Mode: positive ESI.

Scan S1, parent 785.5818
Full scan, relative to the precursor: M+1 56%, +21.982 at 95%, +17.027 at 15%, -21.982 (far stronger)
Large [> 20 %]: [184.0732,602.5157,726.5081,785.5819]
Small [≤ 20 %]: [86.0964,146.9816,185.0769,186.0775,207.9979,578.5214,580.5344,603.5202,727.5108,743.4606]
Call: Precursor loses C3H9N to 726.5081. It comes off at 7.1 min. Energy setting: 23.

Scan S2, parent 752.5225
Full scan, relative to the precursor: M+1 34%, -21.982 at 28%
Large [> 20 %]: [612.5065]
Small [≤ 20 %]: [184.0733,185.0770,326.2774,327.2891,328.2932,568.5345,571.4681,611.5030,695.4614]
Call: Ion formula probably C40H76NNaO8P+. This ion alone may not settle the call. It comes off at 7.1 min. Energy setting: 23.

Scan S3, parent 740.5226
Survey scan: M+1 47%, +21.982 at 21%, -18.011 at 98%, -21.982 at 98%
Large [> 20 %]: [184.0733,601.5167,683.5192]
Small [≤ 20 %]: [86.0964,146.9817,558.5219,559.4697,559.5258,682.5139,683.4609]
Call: Ion formula probably C41H75NO8P+. It comes off at 7.2 min. Energy setting: 23.

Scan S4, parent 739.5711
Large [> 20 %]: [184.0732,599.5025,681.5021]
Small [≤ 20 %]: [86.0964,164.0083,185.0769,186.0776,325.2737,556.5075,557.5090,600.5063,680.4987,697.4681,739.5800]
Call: Ion formula probably C40H81N2NaO6P+. This scan alone may not settle the call. The spectrum may be mixed. It comes off at 7.1 min. Energy setting: 23.

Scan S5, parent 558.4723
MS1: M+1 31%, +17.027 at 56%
Large [> 20 %]: [369.2999 [C22H41O4+],397.3315 [C24H45O4+]]
Small [≤ 20 %]: [90.9581,97.0464,366.8405,407.0256,540.5287]
Call: C32H64NO6+; most likely C32H60O6 as [M+NH4]+. No structure assigned. This scan alone may not settle the call. It comes off at 7.2 min. Energy setting: 23.

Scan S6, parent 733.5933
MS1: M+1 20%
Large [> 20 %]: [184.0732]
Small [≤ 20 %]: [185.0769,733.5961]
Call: Lipid PC O-33:1 (C41H82NO7P, [M+H]+); chains and positions are not fixed. The selected precursor is its M+1 isotope peak. It comes off at 7.6 min. Energy setting: 23.

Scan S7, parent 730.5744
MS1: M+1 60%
Large [> 20 %]: [184.0731 [C5H15NO4P+]]
Small [≤ 20 %]: [589.5154,730.5806 [precursor]]
Call: Ion formula probably C41H81NO7P+. It comes off at 7.3 min. Energy setting: 23.

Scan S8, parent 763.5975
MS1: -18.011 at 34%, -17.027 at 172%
Large [> 20 %]: [184.0732 [C5H15NO4P+],386.2771,763.5989 [precursor]]
Small [≤ 20 %]: [185.0768,186.0777,378.2769 [C19H41NO4P+],379.2801,385.2737 [C25H37O3+],578.5230,622.5739,623.5387 [C35H76O6P+]]
Call: Ion formula probably C41H84N2O8P+. It comes off at 7.7 min. Energy setting: 23.

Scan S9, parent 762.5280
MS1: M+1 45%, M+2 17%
Large [> 20 %]: [184.0732 [C5H15NO4P+]]
Small [≤ 20 %]: [185.0769,579.5262,623.5031]
Call: C40H77NO10P+; most likely C40H76NO10P as [M+H]+. No structure assigned. Class: Glycerophospholipids. It comes off at 7.1 min. Energy setting: 23.

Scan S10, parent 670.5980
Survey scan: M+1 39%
Large [> 20 %]: [102.1276 [C6H16N+],202.0656]
Small [≤ 20 %]: [143.9414,504.4917]
Call: Ion formula probably C40H80NO6+. It comes off at 7.1 min. Energy setting: 23.

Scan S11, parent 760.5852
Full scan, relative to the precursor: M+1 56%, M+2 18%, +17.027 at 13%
Large [> 20 %]: [184.0732 [C5H15NO4P+],760.5858 [precursor]]
Call: C42H83NO8P+; most likely C42H82NO8P as [M+H]+. No structure assigned. It comes off at 7.7 min. Energy setting: 23.

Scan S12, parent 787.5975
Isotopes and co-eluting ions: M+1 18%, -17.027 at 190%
Large [> 20 %]: [184.0733 [C5H15NO4P+],787.5958 [precursor]]
Small [≤ 20 %]: [185.0769,186.0777,603.5326,604.5231,728.5201]
Call: Ion formula probably C43H84N2O8P+. This ion alone may not settle the call. It comes off at 7.3 min. Energy setting: 23.

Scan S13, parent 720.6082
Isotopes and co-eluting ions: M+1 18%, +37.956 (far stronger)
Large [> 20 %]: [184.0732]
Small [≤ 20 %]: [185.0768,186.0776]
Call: Lipid SM 35:0;O2 (C40H83N2O6P, [M+H]+); chains and positions are not fixed. The selected precursor is its M+1 isotope peak. It comes off at 7.4 min. Energy setting: 23.

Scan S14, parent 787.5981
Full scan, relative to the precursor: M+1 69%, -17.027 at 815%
Large [> 20 %]: [184.0733 [C5H15NO4P+],603.5344 [C39H71O4+]]
Small [≤ 20 %]: [185.0770,207.9981,604.5378,647.5024 [C36H72O7P+]]
Call: Ion formula probably C43H84N2O8P+. It comes off at 7.0 min. Energy setting: 23.

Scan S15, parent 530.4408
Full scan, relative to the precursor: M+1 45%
Large [> 20 %]: [266.1752 [C15H24NO3+],369.2995 [C22H41O4+]]
Small [≤ 20 %]: [93.0121,234.1502,257.2069,498.3934,527.4321]
Call: Ion formula probably C30H60NO6+. It comes off at 7.1 min. Energy setting: 23.

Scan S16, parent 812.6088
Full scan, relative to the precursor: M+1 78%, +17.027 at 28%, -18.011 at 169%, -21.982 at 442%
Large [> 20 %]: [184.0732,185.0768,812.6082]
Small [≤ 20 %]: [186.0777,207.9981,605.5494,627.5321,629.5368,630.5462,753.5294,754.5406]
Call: Likely the lipid PC 38:4 (C46H84NO8P, [M+H]+). The selected precursor is its M+2 isotope peak. It comes off at 7.6 min. Energy setting: 23.

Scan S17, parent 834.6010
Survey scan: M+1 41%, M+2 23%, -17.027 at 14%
Large [> 20 %]: [184.0731 [C5H15NO4P+]]
Small [≤ 20 %]: [747.4901,834.6028 [precursor]]
Call: C48H85NO8P+; most likely C48H84NO8P as [M+H]+. No structure assigned. Class: Glycerophospholipids. It comes off at 7.4 min. Energy setting: 23.

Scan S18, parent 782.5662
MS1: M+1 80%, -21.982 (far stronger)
Large [> 20 %]: [599.5005 [C37H68NaO4+],723.4929 [C39H73NaO8P+ (C3H9N lost)],782.5668 [precursor]]
Small [≤ 20 %]: [86.0964 [C5H12N+],146.9817 [C2H5NaO4P+],184.0733,577.5193 [C37H69O4+],597.5698,641.5406,724.4962]
Call: Ion formula probably C42H82NNaO8P+. Class: Glycerophospholipids. It comes off at 7.5 min. Energy setting: 23.

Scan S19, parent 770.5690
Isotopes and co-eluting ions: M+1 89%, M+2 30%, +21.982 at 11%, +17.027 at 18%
Large [> 20 %]: [184.0732 [C5H15NO4P+],770.5706 [precursor]]
Small [≤ 20 %]: [711.4277]
Call: Ion formula probably C43H81NO8P+. It comes off at 7.0 min. Energy setting: 23.

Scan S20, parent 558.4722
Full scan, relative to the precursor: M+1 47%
Large [> 20 %]: [369.3000 [C22H41O4+],397.3311 [C24H45O4+]]
Small [≤ 20 %]: [63.9402,70.9108,89.0595,264.9368,275.2789,289.2687,313.2075,360.1680,425.3622 [C26H49O4+],435.2375,541.3926]
Call: Ion formula probably C32H64NO6+. It comes off at 7.6 min. Energy setting: 23.

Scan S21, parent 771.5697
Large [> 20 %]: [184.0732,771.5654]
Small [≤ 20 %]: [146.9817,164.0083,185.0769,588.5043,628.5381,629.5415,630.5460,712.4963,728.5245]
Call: Ion formula probably C43H81NO8P+. The selected precursor is its M+1 isotope peak. The spectrum may be mixed. It comes off at 7.6 min. Energy setting: 23.

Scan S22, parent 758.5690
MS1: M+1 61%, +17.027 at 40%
Large [> 20 %]: [184.0732 [C5H15NO4P+],758.5688 [precursor]]
Call: Tentatively the lipid PC 34:2 (C42H80NO8P, [M+H]+). It comes off at 7.0 min. Energy setting: 23.

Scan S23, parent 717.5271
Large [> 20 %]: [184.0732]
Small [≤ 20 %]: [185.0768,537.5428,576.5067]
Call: Ion formula C39H75NO8P+; adduct and structure open. The selected precursor is its M+1 isotope peak. The spectrum may be mixed. It comes off at 7.3 min. Energy setting: 23.

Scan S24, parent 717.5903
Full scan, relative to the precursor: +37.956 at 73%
Large [> 20 %]: [184.0732 [C5H15NO4P+]]
Small [≤ 20 %]: [185.0768,576.5071]
Call: Likely the lipid SM 35:1;O2 (C40H81N2O6P, [M+H]+). It comes off at 7.3 min. Energy setting: 23.

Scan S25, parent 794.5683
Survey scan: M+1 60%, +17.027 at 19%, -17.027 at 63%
Large [> 20 %]: [184.0732 [C5H15NO4P+],794.5684 [precursor]]
Call: C45H81NO8P+; most likely C45H80NO8P as [M+H]+. No structure assigned. Class: Glycerophospholipids. It comes off at 7.2 min. Energy setting: 23.

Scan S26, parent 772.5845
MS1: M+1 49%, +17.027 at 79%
Large [> 20 %]: [184.0733 [C5H15NO4P+],772.5862 [precursor]]
Call: C43H83NO8P+; most likely C43H82NO8P as [M+H]+. No structure assigned. Class: Glycerophospholipids. This scan alone may not settle the call. It comes off at 7.6 min. Energy setting: 23.

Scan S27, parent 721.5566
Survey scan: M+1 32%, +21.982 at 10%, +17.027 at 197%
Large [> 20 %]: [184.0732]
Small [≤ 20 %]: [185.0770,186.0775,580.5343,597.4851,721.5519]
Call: Ion formula C39H79NO8P+; adduct and structure open. The selected precursor is its M+1 isotope peak. It comes off at 7.2 min. Energy setting: 23.

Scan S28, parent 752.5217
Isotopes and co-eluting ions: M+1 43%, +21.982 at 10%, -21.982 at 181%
Large [> 20 %]: [184.0732 [C5H15NO4P+],611.5028 [C40H67O4+]]
Small [≤ 20 %]: [185.0769,186.0776,203.1796,325.2736 [C20H37O3+],569.4534,612.5073,693.4454,752.5244 [precursor]]
Call: Ion formula probably C42H75NO8P+. It comes off at 7.0 min. Energy setting: 23.

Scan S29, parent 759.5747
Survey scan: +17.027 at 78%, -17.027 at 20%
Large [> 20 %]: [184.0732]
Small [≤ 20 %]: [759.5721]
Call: Tentatively the lipid PC 34:2 (C42H80NO8P, [M+H]+). The selected precursor is its M+1 isotope peak. It comes off at 7.6 min. Energy setting: 23.

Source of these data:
Organism or sample type: Homo sapiens
Mass spectrometer: Thermo Orbitrap Exploris 240
Study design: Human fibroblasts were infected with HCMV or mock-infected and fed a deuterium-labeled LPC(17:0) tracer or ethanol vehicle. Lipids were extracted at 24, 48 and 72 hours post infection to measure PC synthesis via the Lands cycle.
Strain: HFF-hTERT fibroblasts
Treatment: HCMV infection (TB40/E-GFP)
Material: cultured fibroblast cells
Time: 72 hours post infection
Sample: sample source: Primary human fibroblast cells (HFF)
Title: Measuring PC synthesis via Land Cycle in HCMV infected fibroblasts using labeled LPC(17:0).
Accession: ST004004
